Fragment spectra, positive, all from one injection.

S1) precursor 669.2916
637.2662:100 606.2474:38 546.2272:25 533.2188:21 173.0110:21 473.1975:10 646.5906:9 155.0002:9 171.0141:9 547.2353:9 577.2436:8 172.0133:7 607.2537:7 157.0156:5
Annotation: C37H41N4O8+; most likely C37H40N4O8 as [M+H]+. No structure assigned. Class: Tetrapyrroles and derivatives. (p = 0.81). Eluted at 15.1 min.
Assigned peaks: 637.2662 = C36H37N4O7+ (loss of CH4O); 606.2474 = C35H34N4O6+•; 171.0141 = C3H7O8+

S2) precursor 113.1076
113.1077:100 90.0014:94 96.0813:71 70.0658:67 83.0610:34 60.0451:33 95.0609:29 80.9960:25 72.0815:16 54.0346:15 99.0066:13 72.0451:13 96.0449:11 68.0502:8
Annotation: C6H13N2+; most likely C6H12N2 as [M+H]+. No structure assigned. Eluted at 15.1 min.

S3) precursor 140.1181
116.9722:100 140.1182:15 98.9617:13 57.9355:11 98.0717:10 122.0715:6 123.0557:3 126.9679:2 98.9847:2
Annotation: Best ion formula, uncertain: C7H14N3+. Much of the strong signal is not assigned to this ion. Eluted at 15.1 min.

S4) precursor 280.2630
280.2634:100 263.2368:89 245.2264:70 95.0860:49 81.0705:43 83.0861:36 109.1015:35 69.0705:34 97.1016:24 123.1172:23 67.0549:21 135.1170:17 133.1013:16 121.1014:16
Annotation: The ion is C18H34NO+. (p = 1.00). Eluted at 15.1 min.
Assigned peaks: 280.2634 = C18H34NO+ (precursor); 245.2264 = C18H29+ (loss of H2O + NH3); 135.1170 = C10H15+; 133.1013 = C10H13+; 123.1172 = C9H15+; 121.1014 = C9H13+; 109.1015 = C8H13+; 97.1016 = C7H13+; 95.0860 = C7H11+; 83.0861 = C6H11+; 81.0705 = C6H9+; 69.0705 = C5H9+; 67.0549 = C5H7+

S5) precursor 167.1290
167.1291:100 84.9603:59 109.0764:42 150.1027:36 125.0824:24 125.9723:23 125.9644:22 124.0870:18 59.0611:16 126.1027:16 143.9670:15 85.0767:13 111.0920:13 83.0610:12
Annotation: C8H15N4+; most likely C8H14N4 as [M+H]+. No structure assigned. (p = 0.75). Eluted at 15.2 min.
Assigned peaks: 167.1291 = C8H15N4+ (precursor); 150.1027 = C8H12N3+ (loss of NH3); 126.1027 = C6H12N3+ (loss of C2H3N); 125.0824 = C5H9N4+ (loss of C3H6); 124.0870 = C6H10N3+ (loss of C2H5N); 111.0920 = C6H11N2+ (loss of C2H4N2); 109.0764 = C6H9N2+ (loss of C2H6N2); 85.0767 = C4H9N2+ (loss of C4H6N2); 83.0610 = C4H7N2+ (loss of C4H8N2); 59.0611 = C2H7N2+

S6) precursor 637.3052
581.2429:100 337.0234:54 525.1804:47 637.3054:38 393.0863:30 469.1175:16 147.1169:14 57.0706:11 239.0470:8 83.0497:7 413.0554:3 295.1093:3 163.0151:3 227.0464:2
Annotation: [M+H]+ of C33H50O8P2; best candidate, uncertain: CC(C)(C)c1ccc(OP2(=O)OCC3(CO2)COP(=O)(Oc2ccc(C(C)(C)C)cc2C(C)(C)C)OC3)c(C(C)(C)C)c1. (p = 0.65). Eluted at 15.2 min.
Assigned peaks: 637.3054 = C33H51O8P2+ (precursor); 581.2429 = C29H43O8P2+ (loss of C4H8); 525.1804 = C25H35O8P2+; 469.1175 = C21H27O8P2+; 393.0863 = C15H23O8P2+; 239.0470 = C11H12O4P+; 147.1169 = C11H15+; 83.0497 = C5H7O+; 57.0706 = C4H9+
Structure candidates for C33H50O8P2 [M+H]+, most likely first: CC(C)(C)c1ccc(OP2(=O)OCC3(CO2)COP(=O)(Oc2ccc(C(C)(C)C)cc2C(C)(C)C)OC3)c(C(C)(C)C)c1 0.65; other 0.35

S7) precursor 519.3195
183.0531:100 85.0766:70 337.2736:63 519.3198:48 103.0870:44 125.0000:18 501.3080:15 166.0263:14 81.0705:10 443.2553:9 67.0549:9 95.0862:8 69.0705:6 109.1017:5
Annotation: Best ion formula, uncertain: C25H48N2O7P+. Another ion of the same compound would help confirm this. (p = 0.82). Eluted at 15.2 min.
Assigned peaks: 519.3198 = C25H48N2O7P+ (precursor); 337.2736 = C21H37O3+; 183.0531 = C4H12N2O4P+; 166.0263 = C4H9NO4P+; 125.0000 = C2H6O4P+; 109.1017 = C8H13+; 103.0870 = C4H11N2O+; 95.0862 = C7H11+; 85.0766 = C4H9N2+; 81.0705 = C6H9+; 69.0705 = C5H9+; 67.0549 = C5H7+

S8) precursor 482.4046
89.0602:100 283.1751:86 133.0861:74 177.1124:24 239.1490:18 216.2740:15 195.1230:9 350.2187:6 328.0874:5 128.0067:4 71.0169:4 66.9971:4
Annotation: C25H56NO7+; most likely C25H52O7 as [M+NH4]+. No structure assigned. (p = 0.87). Eluted at 15.3 min.
Assigned peaks: 283.1751 = C12H27O7+; 239.1490 = C10H23O6+; 195.1230 = C8H19O5+
Structure candidates for C25H52O7 [M+NH4]+, most likely first: CCCCCCCCCCCCCOCCOCCOCCOCCOCCOCCO 0.27; CCCCCCCCCCCC(C)OCCOCCOCCOCCOCCOCCO (in silico) 0.08; other 0.65

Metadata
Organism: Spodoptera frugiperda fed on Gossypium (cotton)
MS platform: Q Exactive
Preparation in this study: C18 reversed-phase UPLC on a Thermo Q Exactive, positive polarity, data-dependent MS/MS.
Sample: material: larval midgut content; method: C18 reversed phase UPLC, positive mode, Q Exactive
Title: Massive Cotton pos gutcontent faeces
Repository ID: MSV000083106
